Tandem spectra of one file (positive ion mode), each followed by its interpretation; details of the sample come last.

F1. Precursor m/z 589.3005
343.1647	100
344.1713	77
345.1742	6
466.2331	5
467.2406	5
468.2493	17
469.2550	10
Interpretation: [M+H]+ of C33H40N4O6; best candidate, uncertain: C=CC1=C(C)C(CC2=NC(=Cc3[nH]c(CC4NC(=O)C(C)=C4CC)c(C)c3CCC(=O)O)C(CCC(=O)O)=C2C)NC1=O. Likely class: Tetrapyrroles and derivatives. Estimated probability 0.55. Retention 248 s.
Structure candidates for C33H40N4O6 [M+H]+, most likely first: C=CC1=C(C)C(CC2=NC(=Cc3[nH]c(CC4NC(=O)C(C)=C4CC)c(C)c3CCC(=O)O)C(CCC(=O)O)=C2C)NC1=O 0.55; other 0.45
Peak assignments: 344.1713: C22H22N3O+; 466.2331: C31H32NO3+; 468.2493: C31H34NO3+

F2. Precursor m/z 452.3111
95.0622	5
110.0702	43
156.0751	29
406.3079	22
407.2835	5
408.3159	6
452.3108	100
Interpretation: Small ions: 156.0751 C6H10N3O2+, 110.0702 C5H8N3+. Commonly read as 110.0702 (histidine immonium), though other structures fit. Formula: undetermined. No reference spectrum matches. Retention 257 s.

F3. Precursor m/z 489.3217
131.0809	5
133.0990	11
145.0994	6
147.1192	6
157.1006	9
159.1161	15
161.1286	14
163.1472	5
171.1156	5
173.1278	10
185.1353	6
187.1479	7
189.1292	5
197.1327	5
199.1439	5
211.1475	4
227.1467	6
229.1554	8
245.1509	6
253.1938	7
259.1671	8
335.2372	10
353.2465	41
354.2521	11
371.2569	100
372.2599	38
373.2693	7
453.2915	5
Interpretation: Tentative composition C29H45O6+. This scan alone may not settle the call. Retention 267 s.

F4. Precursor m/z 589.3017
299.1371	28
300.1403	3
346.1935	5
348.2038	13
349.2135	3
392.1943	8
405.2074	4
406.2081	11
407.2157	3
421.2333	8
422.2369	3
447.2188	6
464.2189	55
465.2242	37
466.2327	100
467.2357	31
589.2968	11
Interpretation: C33H41N4O6+; most likely C33H40N4O6 as [M+H]+. No structure assigned. Likely class: Tetrapyrroles and derivatives. Estimated probability 0.86. Retention 278 s.
Structure candidates for C33H40N4O6 [M+H]+, most likely first: CC=C1C(=CC2=NC(=Cc3[nH]c(CC4NC(=O)C(CC)=C4C)c(C)c3CCC(=O)O)C(CCC(=O)O)=C2C)NC(=O)C1C (in silico) 0.13; other 0.87
Peak assignments: 299.1371: C17H19N2O3+; 346.1935: C15H28N3O6+; 348.2038: C22H26N3O+; 392.1943: C23H26N3O3+; 406.2081: C24H28N3O3+; 447.2188: C22H31N4O6+; 464.2189: C31H30NO3+; 465.2242: C28H33O6+; 466.2327: C31H32NO3+; 589.2968: precursor

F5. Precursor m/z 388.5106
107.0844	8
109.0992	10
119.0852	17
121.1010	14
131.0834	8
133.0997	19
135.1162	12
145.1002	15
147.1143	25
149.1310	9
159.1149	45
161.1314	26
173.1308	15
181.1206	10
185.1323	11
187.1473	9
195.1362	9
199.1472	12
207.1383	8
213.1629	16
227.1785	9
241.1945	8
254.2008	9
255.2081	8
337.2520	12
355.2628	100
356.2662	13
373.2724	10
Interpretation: Small ions: 173.1308 C13H17+, 161.1314 C12H17+, 159.1149 C12H15+, 149.1310 C11H17+, 145.1002 C11H13+, 135.1162 C10H15+, 133.0997 C10H13+, 107.0844 C8H11+. Formula: undetermined. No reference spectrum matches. Retention 285 s.

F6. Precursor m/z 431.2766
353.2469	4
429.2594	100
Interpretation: Composition C24H40NaO5+; not identified further. Retention 292 s.

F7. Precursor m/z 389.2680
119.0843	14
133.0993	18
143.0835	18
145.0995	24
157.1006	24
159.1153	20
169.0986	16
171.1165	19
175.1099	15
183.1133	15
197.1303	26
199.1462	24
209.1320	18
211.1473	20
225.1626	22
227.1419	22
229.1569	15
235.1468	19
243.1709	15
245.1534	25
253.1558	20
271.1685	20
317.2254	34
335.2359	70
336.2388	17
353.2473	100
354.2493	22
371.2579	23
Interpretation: Composition C24H37O4+; not identified further. This scan alone may not settle the call. Retention 292 s.

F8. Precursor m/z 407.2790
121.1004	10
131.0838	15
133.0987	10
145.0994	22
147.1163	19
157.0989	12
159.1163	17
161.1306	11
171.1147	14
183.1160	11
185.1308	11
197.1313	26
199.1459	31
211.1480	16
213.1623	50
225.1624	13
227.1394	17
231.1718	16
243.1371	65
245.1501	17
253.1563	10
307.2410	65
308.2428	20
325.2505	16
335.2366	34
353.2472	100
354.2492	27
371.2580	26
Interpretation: Composition C24H39O5+; not identified further. This scan alone may not settle the call. Retention 294 s.

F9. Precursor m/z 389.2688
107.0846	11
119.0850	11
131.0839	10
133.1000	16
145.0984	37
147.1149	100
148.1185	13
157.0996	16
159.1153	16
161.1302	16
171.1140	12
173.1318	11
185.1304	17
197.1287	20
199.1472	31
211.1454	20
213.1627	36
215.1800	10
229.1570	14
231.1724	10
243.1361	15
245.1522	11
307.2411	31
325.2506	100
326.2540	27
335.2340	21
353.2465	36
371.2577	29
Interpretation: [M+H]+ of C24H36O4; best candidate, uncertain: 3,12-Diketocholanic acid, CC(CCC(=O)O)C1CCC2C3CCC4CC(=O)CCC4(C)C3CC(=O)C12C. Estimated probability 0.69. Retention 343 s.
Structure candidates for C24H36O4 [M+H]+, most likely first: 3,12-Diketocholanic acid, CC(CCC(=O)O)C1CCC2C3CCC4CC(=O)CCC4(C)C3CC(=O)C12C 0.69; 7,12-Dioxo-5beta-cholan-24-oic acid, CC(CCC(=O)O)C1CCC2C3C(=O)CC4CCCCC4(C)C3CC(=O)C12C 0.03; other 0.28
Peak assignments: 107.0846: C8H11+; 119.0850: C9H11+; 131.0839: C10H11+; 133.1000: C10H13+; 147.1149: C11H15+; 157.0996: C12H13+; 159.1153: C12H15+; 161.1302: C12H17+; 173.1318: C13H17+; 185.1304: C14H17+; 199.1472: C15H19+; 211.1454: C16H19+; 213.1627: C16H21+; 229.1570: C16H21O+; 231.1724: C16H23O+; 243.1361: C16H19O2+; 245.1522: C16H21O2+; 325.2506: C23H33O+; 335.2340: C24H31O+

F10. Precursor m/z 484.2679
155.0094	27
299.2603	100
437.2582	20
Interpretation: Tentative composition C21H43NO9P+. This scan alone may not settle the call. Retention 357 s.

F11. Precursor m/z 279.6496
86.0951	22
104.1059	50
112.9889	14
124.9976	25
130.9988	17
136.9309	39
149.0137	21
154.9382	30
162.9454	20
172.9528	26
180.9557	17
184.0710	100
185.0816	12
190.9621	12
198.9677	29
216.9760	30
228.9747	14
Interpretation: Formula: undetermined. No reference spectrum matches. Retention 376 s.

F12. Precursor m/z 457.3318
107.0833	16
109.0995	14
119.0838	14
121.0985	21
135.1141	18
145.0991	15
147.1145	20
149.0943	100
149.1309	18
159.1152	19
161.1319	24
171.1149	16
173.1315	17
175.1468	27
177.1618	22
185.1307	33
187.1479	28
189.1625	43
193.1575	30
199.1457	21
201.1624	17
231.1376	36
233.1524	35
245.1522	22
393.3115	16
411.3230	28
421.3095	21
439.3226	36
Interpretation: C29H45O4+; most likely C29H44O4 as [M+H]+. No structure assigned. Estimated probability 0.82. Retention 378 s.
Structure candidates for C29H44O4 [M+H]+, most likely first: 30-Norhederagenin, C=C1CCC2(C(=O)O)CCC3(C)C(=CCC4C5(C)CCC(O)C(C)(CO)C5CCC43C)C2C1 0.08; CC(C)=CCCC1=C2C(CC3(C)C2CC(O)C2C4(C)CCC(O)C(C)C4CCC23C)OC1=O 0.05; other 0.87
Peak assignments: 109.0995: C8H13+; 119.0838: C9H11+; 145.0991: C11H13+; 149.0943: C10H13O+; 149.1309: C11H17+; 159.1152: C12H15+; 161.1319: C12H17+; 171.1149: C13H15+; 173.1315: C13H17+; 175.1468: C13H19+; 177.1618: C13H21+; 185.1307: C14H17+; 189.1625: C14H21+; 193.1575: C13H21O+; 199.1457: C15H19+; 201.1624: C15H21+; 233.1524: C15H21O2+; 245.1522: C16H21O2+; 393.3115: C28H41O+; 411.3230: C28H43O2+

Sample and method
Sample origin: Mus musculus
Instrument: maXis
Study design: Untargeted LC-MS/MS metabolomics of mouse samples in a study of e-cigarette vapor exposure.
Extract: methanol
Method: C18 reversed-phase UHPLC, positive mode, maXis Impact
Dataset: SEED - - E-cig
Keywords: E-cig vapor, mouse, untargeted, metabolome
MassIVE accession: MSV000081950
